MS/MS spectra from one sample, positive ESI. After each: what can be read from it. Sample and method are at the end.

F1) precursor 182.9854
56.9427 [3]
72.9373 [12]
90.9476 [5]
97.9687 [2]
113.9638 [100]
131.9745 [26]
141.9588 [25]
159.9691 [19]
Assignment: Reads as inorganic or metal-containing ion. Retention 0.1 min.

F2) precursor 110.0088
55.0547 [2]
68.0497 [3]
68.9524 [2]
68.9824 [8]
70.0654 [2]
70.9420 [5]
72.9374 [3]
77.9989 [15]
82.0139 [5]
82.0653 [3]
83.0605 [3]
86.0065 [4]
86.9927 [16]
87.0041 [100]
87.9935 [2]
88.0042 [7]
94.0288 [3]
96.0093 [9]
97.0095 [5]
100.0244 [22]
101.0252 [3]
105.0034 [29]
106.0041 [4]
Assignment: Reads as magnesium adduct ion (MgC3H4NO2+). Retention 0.1 min.

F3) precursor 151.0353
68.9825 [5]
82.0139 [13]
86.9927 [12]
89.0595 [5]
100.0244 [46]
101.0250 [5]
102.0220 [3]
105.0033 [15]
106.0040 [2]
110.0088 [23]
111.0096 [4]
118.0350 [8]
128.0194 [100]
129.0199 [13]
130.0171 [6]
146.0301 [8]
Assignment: Reads as magnesium adduct ion (MgC5H7N2O2+). Retention 0.1 min.

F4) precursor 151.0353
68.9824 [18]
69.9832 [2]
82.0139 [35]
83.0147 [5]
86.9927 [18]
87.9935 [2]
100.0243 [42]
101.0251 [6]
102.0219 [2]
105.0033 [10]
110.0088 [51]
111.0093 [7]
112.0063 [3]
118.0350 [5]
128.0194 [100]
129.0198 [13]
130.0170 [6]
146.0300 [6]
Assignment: Reads as magnesium adduct ion (MgC5H7N2O2+). Retention 0.3 min.

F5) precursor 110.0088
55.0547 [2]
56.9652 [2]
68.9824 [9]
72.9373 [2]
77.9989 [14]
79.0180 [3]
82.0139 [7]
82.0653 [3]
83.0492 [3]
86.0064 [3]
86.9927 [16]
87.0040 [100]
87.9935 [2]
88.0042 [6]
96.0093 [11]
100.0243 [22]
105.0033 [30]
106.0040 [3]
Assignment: Reads as magnesium adduct ion (MgC3H4NO2+). Retention 0.4 min.

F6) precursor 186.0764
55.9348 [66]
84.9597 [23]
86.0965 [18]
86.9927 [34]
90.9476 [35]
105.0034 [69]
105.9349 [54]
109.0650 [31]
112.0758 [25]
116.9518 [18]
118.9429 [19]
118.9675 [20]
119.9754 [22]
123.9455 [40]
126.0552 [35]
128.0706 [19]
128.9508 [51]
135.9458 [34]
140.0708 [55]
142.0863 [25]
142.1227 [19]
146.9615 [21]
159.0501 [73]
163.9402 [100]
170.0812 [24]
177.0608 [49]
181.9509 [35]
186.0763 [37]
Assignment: Best ion formula, uncertain: C8H12NO4+. This scan alone may not settle the call. Some main peaks are unassigned, so the spectrum may be mixed. Retention 0.5 min.

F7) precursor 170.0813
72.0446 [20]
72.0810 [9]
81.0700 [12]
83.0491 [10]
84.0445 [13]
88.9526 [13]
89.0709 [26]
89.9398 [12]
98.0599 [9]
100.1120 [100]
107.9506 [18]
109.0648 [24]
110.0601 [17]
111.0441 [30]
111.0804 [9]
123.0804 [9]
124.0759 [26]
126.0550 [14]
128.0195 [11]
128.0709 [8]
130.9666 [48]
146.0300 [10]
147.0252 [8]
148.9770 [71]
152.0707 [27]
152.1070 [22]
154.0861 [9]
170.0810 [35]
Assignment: Best ion formula, uncertain: C8H12NO3+. Some main peaks are unassigned, so the spectrum may be mixed. Retention 0.5 min.

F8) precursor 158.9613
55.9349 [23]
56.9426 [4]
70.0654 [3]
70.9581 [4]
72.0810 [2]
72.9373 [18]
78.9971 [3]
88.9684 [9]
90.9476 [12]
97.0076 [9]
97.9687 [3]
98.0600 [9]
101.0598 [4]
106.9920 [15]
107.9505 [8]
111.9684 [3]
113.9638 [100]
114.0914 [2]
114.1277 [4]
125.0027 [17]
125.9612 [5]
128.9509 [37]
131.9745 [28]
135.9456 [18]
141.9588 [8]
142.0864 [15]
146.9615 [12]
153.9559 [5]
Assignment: Reads as inorganic or metal-containing ion. Retention 0.5 min.

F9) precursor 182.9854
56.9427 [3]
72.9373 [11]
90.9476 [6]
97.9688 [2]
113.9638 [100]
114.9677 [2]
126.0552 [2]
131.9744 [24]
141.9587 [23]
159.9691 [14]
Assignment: Reads as inorganic or metal-containing ion. Retention 0.5 min.

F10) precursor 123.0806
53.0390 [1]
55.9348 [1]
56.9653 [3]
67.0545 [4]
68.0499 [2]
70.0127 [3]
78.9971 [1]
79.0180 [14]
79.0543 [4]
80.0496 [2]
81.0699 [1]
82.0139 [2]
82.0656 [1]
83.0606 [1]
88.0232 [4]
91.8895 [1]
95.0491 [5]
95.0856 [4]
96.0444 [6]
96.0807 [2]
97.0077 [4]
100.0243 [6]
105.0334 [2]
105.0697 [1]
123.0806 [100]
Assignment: Ion C8H11O+, likely [M+H]+ of C8H10O; structure open. Retention 0.6 min.

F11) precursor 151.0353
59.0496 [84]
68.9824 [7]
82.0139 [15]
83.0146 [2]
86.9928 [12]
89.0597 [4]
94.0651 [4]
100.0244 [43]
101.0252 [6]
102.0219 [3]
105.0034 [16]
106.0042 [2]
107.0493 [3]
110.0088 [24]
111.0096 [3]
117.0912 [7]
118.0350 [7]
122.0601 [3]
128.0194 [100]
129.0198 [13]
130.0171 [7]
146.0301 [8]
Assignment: Reads as magnesium adduct ion (MgC5H7N2O2+). This scan alone may not settle the call. Retention 0.6 min.

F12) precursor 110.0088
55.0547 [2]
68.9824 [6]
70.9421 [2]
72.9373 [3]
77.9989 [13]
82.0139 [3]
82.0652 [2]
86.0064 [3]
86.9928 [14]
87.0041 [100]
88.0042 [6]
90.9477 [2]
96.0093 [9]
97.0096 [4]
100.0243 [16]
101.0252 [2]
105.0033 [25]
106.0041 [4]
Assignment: Reads as magnesium adduct ion (MgC3H4NO2+). Retention 0.6 min.

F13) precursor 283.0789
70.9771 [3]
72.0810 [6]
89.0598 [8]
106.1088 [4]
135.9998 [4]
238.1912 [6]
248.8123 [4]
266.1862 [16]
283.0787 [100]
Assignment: Best ion formula, uncertain: C11H16NaO7+. Another ion of the same compound would help confirm this. Retention 0.6 min.

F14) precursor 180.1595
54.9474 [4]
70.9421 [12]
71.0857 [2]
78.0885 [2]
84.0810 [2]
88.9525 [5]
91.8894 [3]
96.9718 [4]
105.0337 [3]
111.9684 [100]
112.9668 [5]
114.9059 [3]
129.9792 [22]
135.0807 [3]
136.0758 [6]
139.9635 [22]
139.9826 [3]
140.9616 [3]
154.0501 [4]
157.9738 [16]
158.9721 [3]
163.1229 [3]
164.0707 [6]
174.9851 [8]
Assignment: Reads as inorganic or metal-containing ion. Retention 0.7 min.

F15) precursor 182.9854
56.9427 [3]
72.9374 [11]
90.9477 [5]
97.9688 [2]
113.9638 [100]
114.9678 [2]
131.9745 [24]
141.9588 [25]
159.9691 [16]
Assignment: Reads as inorganic or metal-containing ion. Retention 0.7 min.

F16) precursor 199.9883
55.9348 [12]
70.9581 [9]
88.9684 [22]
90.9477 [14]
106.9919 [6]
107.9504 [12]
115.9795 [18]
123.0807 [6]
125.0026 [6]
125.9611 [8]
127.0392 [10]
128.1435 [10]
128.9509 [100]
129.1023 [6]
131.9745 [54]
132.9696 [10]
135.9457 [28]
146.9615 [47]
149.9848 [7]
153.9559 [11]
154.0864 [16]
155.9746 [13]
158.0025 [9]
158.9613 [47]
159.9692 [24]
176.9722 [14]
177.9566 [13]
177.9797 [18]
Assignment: Reads as inorganic or metal-containing ion. Retention 0.7 min.

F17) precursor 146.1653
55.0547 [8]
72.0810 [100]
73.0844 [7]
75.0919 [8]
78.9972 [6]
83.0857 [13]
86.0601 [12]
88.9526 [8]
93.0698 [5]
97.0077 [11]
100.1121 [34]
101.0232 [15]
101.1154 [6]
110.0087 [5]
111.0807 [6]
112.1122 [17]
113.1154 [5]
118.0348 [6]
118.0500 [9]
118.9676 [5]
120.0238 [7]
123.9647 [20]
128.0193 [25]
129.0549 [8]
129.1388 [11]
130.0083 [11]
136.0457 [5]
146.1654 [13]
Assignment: Likely spermidine, NCCCCNCCCN (C7H19N3, [M+H]+). Likely class: Organonitrogen compounds. Retention 0.7 min.
Peak assignments: 55.0547: C4H7+ loss of C3H13N3; 72.0810: C4H10N+ (piece *CCCCN); 75.0919: C3H11N2+ loss of C4H9N; 100.1121: C6H14N+ loss of CH6N2; 129.1388: C7H17N2+ loss of NH3; 146.1654: precursor
Possible structures for C7H19N3 [M+H]+ (probability): spermidine, NCCCCNCCCN 0.88; none of these 0.12

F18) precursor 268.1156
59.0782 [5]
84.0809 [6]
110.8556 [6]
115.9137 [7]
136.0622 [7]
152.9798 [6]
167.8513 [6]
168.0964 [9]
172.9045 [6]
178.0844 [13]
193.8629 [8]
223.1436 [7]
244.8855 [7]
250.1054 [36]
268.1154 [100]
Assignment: Best ion formula, uncertain: C11H19NNaO5+. Retention 0.7 min.

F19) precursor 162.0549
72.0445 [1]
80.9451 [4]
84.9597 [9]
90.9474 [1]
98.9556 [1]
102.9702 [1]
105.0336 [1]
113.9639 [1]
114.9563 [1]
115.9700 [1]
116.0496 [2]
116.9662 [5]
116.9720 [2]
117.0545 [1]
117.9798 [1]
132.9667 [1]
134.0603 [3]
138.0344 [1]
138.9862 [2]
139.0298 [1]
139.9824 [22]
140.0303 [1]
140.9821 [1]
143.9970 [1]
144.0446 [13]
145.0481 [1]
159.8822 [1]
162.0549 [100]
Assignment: The ion is C9H8NO2+. Possibly formed in the source. Retention 0.8 min.

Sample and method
Sample origin: Homo sapiens
MS platform: Q Exactive
Study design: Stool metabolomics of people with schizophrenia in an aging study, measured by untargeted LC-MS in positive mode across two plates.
Method: positive mode, Q Exactive
Clinical group: schizophrenia
Material: stool
Study: Schizophrenia and aging study
